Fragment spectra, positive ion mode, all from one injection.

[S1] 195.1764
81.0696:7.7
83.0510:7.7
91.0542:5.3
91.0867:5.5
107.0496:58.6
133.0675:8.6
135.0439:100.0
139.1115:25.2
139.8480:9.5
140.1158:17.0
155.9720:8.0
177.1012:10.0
No confident match or formula. It comes off at 6.2 min.

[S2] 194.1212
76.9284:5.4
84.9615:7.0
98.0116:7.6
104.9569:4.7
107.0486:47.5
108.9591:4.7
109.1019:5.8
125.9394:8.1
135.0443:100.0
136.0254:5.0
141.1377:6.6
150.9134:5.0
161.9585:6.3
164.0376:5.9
Not annotated. It comes off at 4.8 min.

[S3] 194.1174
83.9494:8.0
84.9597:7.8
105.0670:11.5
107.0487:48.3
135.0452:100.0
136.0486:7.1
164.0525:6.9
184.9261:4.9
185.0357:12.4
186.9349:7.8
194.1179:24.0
The ion is C11H16NO2+. A better scan would help confirm this. It comes off at 3.2 min.

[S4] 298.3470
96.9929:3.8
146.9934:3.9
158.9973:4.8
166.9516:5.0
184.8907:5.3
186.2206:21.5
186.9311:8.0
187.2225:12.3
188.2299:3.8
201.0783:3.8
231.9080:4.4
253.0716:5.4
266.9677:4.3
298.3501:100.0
No annotation. It comes off at 5.8 min.

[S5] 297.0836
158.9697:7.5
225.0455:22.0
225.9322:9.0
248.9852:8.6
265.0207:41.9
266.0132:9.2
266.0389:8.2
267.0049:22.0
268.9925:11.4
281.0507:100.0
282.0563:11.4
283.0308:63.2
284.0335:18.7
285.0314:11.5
Likely siloxane background ion. It comes off at 6.0 min.

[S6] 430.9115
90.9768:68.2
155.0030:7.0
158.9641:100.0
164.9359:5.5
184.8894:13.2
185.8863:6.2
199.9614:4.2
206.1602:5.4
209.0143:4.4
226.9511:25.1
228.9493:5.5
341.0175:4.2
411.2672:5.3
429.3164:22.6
Probably not a sample metabolite as such: salt cluster ion, C6H6O12Na7+. It comes off at 6.7 min.

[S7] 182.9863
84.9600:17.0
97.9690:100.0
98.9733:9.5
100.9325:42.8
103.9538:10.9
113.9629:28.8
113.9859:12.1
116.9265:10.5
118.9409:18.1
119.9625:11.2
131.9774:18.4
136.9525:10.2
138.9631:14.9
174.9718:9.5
Likely inorganic or metal-containing ion. It comes off at 1.2 min.

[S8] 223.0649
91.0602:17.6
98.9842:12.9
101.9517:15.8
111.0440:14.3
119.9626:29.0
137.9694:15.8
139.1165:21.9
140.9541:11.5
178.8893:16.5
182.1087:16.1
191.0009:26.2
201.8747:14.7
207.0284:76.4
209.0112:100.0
Ion formula probably C9H19S3+. A better scan would help confirm this. Much of the strong signal is not assigned to this ion. It comes off at 4.5 min.

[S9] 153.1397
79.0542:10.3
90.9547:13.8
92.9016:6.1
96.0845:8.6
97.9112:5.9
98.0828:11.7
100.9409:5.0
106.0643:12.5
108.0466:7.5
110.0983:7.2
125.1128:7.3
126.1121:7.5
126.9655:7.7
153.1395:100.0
Ion formula probably C9H17N2+. A better scan would help confirm this. It comes off at 2.3 min.

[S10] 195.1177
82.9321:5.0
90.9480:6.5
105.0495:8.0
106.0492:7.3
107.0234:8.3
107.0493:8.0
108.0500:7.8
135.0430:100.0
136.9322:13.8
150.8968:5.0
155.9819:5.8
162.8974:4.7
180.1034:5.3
Unassigned. It comes off at 3.7 min.

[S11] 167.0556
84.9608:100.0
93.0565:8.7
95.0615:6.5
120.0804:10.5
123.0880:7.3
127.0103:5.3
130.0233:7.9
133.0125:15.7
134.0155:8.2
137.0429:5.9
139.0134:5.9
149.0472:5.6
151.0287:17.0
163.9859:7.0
No annotation. It comes off at 2.9 min.

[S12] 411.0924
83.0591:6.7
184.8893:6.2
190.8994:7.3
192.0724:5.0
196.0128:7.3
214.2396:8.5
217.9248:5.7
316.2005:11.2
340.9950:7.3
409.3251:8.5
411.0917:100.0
Ion formula probably C20H15F3N2NaO3+. Another ion of the same compound would help confirm this. It comes off at 6.5 min.

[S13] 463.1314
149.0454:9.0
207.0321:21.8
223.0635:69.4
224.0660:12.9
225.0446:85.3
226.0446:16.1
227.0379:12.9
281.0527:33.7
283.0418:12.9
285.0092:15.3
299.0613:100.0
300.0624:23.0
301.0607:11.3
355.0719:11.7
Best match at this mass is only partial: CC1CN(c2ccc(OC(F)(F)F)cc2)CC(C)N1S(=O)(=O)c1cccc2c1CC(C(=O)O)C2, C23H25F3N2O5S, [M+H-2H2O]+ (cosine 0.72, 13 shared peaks). It comes off at 6.8 min.

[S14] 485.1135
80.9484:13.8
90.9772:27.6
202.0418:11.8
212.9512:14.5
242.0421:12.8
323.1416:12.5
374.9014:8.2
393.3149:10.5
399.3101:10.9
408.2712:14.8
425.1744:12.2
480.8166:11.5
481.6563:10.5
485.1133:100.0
Ion formula probably C23H21F3N2NaO3S+. Another ion of the same compound would help confirm this. It comes off at 6.8 min.

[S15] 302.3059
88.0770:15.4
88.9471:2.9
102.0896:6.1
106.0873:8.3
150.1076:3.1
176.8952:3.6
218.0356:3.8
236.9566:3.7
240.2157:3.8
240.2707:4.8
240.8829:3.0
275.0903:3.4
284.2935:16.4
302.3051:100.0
C18H40NO2+; most likely C18H39NO2 as [M+H]+. No structure assigned. It comes off at 5.1 min.

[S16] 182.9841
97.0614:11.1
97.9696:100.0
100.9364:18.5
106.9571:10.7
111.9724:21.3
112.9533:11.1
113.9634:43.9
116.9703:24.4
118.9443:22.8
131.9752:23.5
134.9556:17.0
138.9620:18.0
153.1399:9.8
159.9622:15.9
Likely inorganic or metal-containing ion. It comes off at 1.1 min.

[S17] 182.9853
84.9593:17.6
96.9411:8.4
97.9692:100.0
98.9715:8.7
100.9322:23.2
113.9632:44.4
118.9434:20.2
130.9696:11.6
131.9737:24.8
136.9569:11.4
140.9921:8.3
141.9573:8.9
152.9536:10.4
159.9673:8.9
Likely inorganic or metal-containing ion. It comes off at 1.9 min.

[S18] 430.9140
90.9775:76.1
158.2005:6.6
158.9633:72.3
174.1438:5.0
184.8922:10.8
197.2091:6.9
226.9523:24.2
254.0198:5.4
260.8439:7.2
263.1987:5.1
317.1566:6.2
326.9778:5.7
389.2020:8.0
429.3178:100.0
Likely inorganic or metal-containing ion. It comes off at 6.7 min.

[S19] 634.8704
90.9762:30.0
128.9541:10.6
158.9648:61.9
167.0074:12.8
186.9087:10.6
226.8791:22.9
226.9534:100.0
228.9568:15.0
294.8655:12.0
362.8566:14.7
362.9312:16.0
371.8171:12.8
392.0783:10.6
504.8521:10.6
Likely inorganic or metal-containing ion. It comes off at 6.8 min.

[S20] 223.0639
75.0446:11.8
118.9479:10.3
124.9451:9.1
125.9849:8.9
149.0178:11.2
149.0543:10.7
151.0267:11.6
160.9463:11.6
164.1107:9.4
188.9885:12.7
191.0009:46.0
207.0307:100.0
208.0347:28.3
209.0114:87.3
Ion formula probably C9H19S3+. A better scan would help confirm this. Much of the strong signal is not assigned to this ion. It comes off at 4.5 min.

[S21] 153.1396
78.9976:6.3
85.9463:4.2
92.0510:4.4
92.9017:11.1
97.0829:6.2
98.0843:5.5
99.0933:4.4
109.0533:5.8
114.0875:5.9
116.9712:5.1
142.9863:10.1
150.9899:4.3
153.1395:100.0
The ion is C9H17N2+. A better scan would help confirm this. It comes off at 2.3 min.

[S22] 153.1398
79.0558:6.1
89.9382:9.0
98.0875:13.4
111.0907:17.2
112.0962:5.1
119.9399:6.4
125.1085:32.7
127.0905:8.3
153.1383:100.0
Mass differences fit C2H4 to 125.1085. It comes off at 6.4 min.

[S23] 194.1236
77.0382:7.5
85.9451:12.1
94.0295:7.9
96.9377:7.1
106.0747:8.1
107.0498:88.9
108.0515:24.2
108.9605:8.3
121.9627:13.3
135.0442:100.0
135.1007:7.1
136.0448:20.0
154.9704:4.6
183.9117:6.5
Low-mass fragments fit 135.1007 C6H15O3+. It comes off at 3.2 min.

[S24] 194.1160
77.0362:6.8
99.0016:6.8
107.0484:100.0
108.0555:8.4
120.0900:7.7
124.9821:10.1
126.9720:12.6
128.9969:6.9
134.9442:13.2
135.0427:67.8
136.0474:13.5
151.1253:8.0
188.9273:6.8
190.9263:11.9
Mass differences fit C3H9N to 135.0427. It comes off at 2.8 min.

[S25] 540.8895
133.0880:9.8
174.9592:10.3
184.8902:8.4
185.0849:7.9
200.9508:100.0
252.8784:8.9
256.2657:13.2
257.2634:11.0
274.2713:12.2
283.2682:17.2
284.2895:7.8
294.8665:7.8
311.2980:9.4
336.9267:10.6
Likely inorganic or metal-containing ion. A better scan would help confirm this. It comes off at 6.8 min.

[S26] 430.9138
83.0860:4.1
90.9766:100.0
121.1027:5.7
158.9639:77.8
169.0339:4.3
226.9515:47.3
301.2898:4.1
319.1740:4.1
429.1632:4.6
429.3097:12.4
Probably not a sample metabolite as such: salt cluster ion, C6H6O12Na7+. It comes off at 6.8 min.

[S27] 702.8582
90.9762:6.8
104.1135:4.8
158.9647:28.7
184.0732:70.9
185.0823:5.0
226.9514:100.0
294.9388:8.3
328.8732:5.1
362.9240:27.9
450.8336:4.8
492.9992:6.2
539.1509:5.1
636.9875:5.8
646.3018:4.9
Probably not a sample metabolite as such: salt cluster ion, C7H14O21P2Na9+. A better scan would help confirm this. It comes off at 6.8 min.

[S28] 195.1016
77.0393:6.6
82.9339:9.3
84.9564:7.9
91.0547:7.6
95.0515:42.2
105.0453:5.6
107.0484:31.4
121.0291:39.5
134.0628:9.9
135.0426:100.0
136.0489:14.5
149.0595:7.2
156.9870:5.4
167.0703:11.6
The ion is C11H15O3+. A better scan would help confirm this. It comes off at 5.5 min.

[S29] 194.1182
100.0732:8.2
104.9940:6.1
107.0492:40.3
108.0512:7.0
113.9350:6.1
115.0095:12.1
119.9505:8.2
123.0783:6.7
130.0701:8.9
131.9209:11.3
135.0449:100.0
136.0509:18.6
The ion is C11H16NO2+. A better scan would help confirm this. It comes off at 4.7 min.
Peaks:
135.0449 C8H7O2+
107.0492 C7H7O+

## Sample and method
MS platform: maXis
Method: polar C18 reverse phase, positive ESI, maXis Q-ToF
Run type: blank
Dataset: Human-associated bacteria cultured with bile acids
